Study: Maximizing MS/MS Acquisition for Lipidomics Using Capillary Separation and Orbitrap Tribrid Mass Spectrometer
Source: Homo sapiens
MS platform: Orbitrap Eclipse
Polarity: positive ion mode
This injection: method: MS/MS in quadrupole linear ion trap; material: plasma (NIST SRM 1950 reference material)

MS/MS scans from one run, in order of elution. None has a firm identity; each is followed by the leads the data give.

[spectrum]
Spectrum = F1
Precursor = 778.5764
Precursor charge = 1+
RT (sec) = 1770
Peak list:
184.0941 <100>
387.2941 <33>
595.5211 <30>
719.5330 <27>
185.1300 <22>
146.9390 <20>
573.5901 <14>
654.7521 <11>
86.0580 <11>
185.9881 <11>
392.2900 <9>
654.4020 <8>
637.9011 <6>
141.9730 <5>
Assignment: Tentative composition C45H81NO7P+. A better scan would help confirm this.

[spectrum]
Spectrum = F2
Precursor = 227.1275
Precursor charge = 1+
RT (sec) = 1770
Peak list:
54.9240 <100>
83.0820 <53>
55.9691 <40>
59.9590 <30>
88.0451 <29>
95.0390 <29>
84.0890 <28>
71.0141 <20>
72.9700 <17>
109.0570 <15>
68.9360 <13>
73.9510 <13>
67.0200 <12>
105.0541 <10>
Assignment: Composition C12H19O4+; not identified further. A better scan would help confirm this. Much of the strong signal is not assigned to this ion.

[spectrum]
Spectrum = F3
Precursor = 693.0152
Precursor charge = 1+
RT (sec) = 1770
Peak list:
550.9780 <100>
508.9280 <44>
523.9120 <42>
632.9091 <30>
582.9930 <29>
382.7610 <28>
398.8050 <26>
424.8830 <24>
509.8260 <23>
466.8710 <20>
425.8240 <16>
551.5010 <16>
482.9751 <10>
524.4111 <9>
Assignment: Likely inorganic or metal-containing ion. Confidence 0.65.

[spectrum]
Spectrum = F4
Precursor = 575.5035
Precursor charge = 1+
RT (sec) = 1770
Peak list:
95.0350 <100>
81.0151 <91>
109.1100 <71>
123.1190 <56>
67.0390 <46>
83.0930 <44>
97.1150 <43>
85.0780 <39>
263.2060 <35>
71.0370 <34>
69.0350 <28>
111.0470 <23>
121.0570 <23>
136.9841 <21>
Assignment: No confident formula. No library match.

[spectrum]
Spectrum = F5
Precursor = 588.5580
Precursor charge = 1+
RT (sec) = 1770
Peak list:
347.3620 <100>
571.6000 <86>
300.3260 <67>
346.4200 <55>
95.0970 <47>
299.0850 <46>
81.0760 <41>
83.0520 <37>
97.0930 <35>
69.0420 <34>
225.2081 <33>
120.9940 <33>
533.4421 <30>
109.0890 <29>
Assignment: No confident formula. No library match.

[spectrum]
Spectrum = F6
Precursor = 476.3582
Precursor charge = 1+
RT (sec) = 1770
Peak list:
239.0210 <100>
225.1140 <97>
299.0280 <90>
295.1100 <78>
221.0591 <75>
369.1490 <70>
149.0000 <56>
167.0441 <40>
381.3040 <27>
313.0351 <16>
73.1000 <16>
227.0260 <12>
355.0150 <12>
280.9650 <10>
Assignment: No confident formula. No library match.

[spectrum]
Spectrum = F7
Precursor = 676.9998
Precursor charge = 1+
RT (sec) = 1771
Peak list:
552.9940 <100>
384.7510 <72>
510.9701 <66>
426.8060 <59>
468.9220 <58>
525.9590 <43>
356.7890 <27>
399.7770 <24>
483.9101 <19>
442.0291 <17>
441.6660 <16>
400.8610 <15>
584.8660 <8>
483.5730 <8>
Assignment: Likely inorganic or metal-containing ion. Confidence 0.65.

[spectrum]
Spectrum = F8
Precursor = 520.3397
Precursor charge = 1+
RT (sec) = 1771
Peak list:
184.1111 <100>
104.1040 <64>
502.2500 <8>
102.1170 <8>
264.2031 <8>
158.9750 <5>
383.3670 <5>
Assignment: Likely the lipid LPC 18:2 (C26H50NO7P, [M+H]+). Confidence 0.74.
Peak formulas, by exact mass: 184.1111 = C13H14N+

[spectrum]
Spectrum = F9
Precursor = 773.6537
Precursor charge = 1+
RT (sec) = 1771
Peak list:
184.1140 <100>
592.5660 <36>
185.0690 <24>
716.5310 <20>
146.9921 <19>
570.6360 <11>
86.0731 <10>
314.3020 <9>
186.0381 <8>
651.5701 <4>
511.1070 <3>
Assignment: Tentative composition C44H90N2O6P+. A better scan would help confirm this.

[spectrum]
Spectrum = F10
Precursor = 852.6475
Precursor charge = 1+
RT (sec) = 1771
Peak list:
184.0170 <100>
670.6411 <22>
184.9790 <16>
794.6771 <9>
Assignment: Tentative composition C49H91NO8P+.

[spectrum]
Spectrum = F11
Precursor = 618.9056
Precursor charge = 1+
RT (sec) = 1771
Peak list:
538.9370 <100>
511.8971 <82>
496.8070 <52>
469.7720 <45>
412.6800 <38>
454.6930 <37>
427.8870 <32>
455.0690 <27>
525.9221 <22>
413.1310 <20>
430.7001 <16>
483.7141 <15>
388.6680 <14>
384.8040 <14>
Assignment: Likely inorganic or metal-containing ion. Confidence 0.65.

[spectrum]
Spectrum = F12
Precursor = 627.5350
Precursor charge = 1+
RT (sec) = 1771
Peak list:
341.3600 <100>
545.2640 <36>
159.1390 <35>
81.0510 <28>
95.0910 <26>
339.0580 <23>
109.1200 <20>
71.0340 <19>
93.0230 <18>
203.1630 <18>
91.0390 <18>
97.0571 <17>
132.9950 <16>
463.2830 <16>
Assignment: No confident formula. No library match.

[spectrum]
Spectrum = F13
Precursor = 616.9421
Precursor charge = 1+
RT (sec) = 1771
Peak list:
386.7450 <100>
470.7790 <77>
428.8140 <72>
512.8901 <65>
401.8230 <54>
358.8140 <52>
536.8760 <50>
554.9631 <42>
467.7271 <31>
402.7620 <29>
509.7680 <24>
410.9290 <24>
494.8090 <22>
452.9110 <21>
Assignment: Likely inorganic or metal-containing ion. Confidence 0.65.

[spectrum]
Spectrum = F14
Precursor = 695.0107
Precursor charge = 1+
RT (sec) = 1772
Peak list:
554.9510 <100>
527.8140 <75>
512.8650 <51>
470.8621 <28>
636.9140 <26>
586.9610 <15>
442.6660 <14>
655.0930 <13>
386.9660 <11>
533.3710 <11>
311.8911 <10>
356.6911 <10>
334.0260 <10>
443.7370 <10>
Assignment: Likely inorganic or metal-containing ion. Confidence 0.65.

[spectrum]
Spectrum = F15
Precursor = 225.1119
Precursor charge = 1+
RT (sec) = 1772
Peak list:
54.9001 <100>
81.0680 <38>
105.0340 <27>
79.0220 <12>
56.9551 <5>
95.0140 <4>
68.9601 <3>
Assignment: Composition C12H17O4+; not identified further. A better scan would help confirm this. Much of the strong signal is not assigned to this ion.
